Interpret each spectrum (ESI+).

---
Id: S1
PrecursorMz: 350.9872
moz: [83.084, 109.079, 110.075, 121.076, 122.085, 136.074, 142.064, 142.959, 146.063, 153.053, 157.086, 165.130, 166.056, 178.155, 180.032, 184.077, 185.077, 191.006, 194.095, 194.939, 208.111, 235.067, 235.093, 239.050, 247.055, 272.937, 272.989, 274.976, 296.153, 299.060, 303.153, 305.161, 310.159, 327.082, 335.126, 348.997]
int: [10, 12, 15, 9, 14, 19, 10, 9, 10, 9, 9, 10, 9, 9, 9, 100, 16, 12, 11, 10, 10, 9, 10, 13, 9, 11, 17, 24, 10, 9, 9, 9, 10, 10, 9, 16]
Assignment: Tentative composition C10H13KN2NaO4S2+. Another ion of the same compound would help confirm this. Some main peaks are unassigned, so the spectrum may be mixed. RT = 3.7 min

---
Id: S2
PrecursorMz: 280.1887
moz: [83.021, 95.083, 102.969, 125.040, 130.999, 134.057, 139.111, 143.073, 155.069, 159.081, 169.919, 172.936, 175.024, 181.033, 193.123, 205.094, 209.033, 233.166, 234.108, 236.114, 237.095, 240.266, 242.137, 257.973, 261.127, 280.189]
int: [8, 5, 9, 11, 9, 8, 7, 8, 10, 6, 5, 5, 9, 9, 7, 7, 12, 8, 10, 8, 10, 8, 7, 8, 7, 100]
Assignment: The ion is C14H27NNaO3+. Another ion of the same compound would help confirm this. RT = 3.8 min

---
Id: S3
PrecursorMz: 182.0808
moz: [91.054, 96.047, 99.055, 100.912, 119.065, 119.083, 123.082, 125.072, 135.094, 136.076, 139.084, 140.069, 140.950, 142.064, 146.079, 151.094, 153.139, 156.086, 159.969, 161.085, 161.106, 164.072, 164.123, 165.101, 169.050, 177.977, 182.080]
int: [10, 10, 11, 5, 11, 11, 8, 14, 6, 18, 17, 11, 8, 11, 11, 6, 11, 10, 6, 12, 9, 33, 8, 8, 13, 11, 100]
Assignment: Tentative composition C9H12NO3+. May be an in-source fragment. RT = 3.8 min

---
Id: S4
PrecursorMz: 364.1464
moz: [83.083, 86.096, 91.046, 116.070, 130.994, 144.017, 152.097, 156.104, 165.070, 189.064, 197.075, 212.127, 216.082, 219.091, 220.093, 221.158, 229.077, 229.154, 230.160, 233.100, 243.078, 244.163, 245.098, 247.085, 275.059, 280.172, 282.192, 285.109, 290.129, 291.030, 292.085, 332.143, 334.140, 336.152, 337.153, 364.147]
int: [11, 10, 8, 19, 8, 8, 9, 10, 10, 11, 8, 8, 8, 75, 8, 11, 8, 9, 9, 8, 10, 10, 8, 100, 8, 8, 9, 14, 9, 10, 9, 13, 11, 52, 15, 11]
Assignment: C24H18N3O+; most likely C24H17N3O as [M+H]+. No structure assigned. Likely class: Indoles and derivatives. This scan alone may not settle the call. Confidence 0.87. RT = 3.8 min.
Annotated peaks: 165.070: C13H9+ | 219.091: C15H11N2+ | 243.078: C18H11O+ | 247.085: C16H11N2O+
Candidates for C24H17N3O [M+H]+, with the chance of each: Trisindoline, O=C1Nc2ccccc2C1(c1c[nH]c2ccccc12)c1c[nH]c2ccccc12 (0.30) | 3,3-bis(1H-indol-2-yl)-1H-indol-2-one, O=C1Nc2ccccc2C1(c1cc2ccccc2[nH]1)c1cc2ccccc2[nH]1 (0.08) | O=C1Nc2ccccc2C1(c1cc2ccccc2[nH]1)c1c[nH]c2ccccc12 (in silico) (0.03) | none of these (0.59)

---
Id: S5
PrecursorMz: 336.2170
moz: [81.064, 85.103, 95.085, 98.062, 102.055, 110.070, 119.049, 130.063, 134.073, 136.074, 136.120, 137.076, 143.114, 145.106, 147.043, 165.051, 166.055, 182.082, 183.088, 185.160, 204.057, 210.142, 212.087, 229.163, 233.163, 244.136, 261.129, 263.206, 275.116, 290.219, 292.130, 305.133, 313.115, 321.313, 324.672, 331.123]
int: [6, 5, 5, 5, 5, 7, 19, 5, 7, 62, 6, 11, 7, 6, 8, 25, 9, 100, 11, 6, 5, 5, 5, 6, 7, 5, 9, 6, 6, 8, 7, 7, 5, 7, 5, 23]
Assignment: Likely C10:0 N-Acyl Tyrosine, CCCCCCCCCC(=O)NC(Cc1ccc(O)cc1)C(=O)O or a close isomer (C19H29NO4, [M+H]+). Confidence 0.75. RT = 3.8 min.
Annotated peaks: 95.085: C7H11+ | 102.055: C4H8NO2+ | 119.049: C8H7O+ | 136.074: C8H10NO+ | 147.043: C9H7O2+ | 182.082: C9H12NO3+
Candidates for C19H29NO4 [M+H]+, with the chance of each: C10:0 N-Acyl Tyrosine, CCCCCCCCCC(=O)NC(Cc1ccc(O)cc1)C(=O)O (0.43) | none of these (0.57)

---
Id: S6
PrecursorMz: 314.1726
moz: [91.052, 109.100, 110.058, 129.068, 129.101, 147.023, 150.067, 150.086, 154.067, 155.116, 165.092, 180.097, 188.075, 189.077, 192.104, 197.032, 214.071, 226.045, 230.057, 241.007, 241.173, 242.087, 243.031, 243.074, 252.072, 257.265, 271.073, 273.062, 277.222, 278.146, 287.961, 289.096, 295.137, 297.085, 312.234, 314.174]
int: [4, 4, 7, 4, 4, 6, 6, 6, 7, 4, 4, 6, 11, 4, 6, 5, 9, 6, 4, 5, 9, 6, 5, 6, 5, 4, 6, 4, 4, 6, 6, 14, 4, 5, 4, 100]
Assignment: The ion is C17H25NNaO3+. Another ion of the same compound would help confirm this. RT = 3.8 min

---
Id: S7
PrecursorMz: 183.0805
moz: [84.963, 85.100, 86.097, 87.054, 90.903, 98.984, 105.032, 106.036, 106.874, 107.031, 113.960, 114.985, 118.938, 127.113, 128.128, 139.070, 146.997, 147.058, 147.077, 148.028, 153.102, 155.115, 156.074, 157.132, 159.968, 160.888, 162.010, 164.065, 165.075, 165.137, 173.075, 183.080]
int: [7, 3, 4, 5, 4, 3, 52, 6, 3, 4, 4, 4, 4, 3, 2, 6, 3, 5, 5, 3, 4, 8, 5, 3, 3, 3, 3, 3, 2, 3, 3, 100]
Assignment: Tentative composition C13H11O+. May be an in-source fragment. Confidence 0.69. RT = 3.8 min.
Annotated peaks: 105.032: C7H5O+ loss of C6H6 | 183.080: precursor

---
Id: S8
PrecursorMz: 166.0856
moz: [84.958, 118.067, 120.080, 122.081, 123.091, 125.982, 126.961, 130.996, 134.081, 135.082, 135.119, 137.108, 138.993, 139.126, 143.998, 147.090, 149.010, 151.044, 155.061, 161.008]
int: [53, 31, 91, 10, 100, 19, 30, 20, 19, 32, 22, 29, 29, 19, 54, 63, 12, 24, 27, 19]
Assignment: The ion is C9H12NO2+. This scan alone may not settle the call. Some main peaks are unassigned, so the spectrum may be mixed. RT = 3.8 min

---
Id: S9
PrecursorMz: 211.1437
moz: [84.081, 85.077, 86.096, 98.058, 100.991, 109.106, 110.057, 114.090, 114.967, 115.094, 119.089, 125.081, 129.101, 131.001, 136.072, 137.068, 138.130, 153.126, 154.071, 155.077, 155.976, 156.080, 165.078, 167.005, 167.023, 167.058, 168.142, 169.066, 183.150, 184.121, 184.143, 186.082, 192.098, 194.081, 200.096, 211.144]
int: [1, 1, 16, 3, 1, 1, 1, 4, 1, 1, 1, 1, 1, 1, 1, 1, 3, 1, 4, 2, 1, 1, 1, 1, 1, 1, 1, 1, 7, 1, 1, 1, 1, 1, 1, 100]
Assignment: Tentatively Cyclo(proline-leucine), CC(C)CC1NC(=O)C2CCCN2C1=O or a related isomer (C11H18N2O2, [M+H]+). Confidence 0.57. RT = 3.8 min.
Annotated peaks: 84.081: C5H10N+ | 86.096: C5H12N+ | 98.058: C5H8NO+ | 114.090: C6H12NO+ loss of C5H7NO | 129.101: C6H13N2O+ loss of C5H6O | 153.126: C10H17O+ loss of CH2N2O | 211.144: precursor
Candidates for C11H18N2O2 [M+H]+, with the chance of each: Cyclo(proline-leucine), CC(C)CC1NC(=O)C2CCCN2C1=O (0.57) | CCCCC1NC(=O)C2CCCN2C1=O (0.06) | none of these (0.37)

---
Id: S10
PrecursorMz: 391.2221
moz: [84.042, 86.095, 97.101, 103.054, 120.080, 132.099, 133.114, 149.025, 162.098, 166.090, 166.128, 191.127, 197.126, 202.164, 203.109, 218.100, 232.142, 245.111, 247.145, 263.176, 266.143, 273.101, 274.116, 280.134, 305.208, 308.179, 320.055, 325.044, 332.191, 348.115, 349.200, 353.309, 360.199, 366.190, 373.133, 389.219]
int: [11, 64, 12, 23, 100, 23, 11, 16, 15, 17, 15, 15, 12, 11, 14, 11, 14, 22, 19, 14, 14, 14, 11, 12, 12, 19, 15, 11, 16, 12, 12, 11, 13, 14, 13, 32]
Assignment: Fragments with one fitting formula: 97.101 C7H13+, 86.095 C5H12N+. Formula: undetermined. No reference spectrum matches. RT = 3.9 min

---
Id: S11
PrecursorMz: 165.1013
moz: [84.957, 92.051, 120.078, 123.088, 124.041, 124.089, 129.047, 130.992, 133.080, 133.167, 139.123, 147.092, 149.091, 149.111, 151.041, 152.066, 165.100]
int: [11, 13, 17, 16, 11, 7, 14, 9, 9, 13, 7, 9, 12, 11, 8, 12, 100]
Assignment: Tentative composition C9H13N2O+. This scan alone may not settle the call. Some main peaks are unassigned, so the spectrum may be mixed. RT = 3.9 min

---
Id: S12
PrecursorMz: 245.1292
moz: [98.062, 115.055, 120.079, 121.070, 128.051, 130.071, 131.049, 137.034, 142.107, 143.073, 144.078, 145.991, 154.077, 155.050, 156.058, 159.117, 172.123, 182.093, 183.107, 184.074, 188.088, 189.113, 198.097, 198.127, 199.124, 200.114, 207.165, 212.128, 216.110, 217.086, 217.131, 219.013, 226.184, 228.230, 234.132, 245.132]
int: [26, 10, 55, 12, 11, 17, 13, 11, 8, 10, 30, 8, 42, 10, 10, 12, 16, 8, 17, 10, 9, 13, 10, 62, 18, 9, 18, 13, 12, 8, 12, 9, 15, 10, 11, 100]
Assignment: Neutral losses: CH2O2 to 199.124. Formula candidates: C14H17N2O2+, score 0.89. If C14H17N2O2+: peaks explained: 217.131 C13H17N2O+, 199.124 C13H15N2+, 184.074 C12H10NO+, 159.117 C12H15+, 155.050 C11H7O+, 137.034 C6H5N2O2+, 131.049 C9H7O+, 120.079 C8H10N+, 115.055 C9H7+. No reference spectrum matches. RT = 3.9 min

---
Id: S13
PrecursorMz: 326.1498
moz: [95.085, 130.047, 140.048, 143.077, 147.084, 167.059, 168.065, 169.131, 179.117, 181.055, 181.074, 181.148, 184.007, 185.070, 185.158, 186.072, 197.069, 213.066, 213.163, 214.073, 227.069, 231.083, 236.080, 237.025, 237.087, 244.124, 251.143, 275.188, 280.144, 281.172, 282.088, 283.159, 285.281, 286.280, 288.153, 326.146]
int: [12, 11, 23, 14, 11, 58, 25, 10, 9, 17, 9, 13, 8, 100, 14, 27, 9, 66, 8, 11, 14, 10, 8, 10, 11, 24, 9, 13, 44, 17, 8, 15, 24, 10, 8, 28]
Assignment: C18H20N3O3+; most likely C18H19N3O3 as [M+H]+. No structure assigned. Confidence 0.85. RT = 4.0 min.
Annotated peaks: 95.085: C7H11+ | 140.048: C10H6N+ | 167.059: C11H7N2+ | 179.117: C10H15N2O+ | 181.074: C12H9N2+ | 185.070: C11H9N2O+ | 197.069: C12H9N2O+ | 213.066: C12H9N2O2+ | 227.069: C14H11O3+ loss of C4H9N3 | 236.080: C14H10N3O+ loss of C4H10O2 | 280.144: C17H18N3O+ loss of CH2O2 | 282.088: C15H12N3O3+ loss of C3H8 | 326.146: precursor

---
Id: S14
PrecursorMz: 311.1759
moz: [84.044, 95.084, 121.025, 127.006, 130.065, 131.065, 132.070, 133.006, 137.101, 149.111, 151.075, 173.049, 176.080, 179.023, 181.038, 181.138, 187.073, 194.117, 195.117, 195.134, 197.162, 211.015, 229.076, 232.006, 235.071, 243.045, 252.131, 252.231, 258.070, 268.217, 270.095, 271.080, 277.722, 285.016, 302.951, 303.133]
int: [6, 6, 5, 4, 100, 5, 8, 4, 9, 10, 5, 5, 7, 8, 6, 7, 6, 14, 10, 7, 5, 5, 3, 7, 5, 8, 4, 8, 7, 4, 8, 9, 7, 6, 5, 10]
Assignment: C19H23N2O2+; most likely C19H22N2O2 as [M+H]+. No structure assigned. Confidence 0.82. RT = 4.0 min.
Annotated peaks: 84.044: C4H6NO+ | 95.084: C7H11+ | 130.065: C9H8N+ | 151.075: C9H11O2+ | 187.073: C12H11O2+ | 194.117: C11H16NO2+ | 195.117: C15H15+

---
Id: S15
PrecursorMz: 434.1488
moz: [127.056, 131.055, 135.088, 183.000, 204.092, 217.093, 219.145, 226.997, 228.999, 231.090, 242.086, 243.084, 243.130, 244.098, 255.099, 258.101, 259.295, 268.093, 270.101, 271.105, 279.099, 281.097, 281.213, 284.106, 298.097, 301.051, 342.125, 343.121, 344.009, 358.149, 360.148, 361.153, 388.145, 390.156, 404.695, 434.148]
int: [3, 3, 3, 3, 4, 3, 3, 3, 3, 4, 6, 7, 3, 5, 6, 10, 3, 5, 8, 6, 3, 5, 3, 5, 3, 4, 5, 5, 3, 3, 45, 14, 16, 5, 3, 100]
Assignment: Neutral losses: CO2 to 390.156, C2H2O3 to 360.148. Formula: undetermined. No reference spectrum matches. RT = 4.1 min

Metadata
Organism or sample type: Escherichia coli
Instrument: maXis 4G
Medium: tryptic soy broth
Material: culture supernatant
Extract: solid-phase extraction, methanol eluate
Data set: AMG Bloom Attack
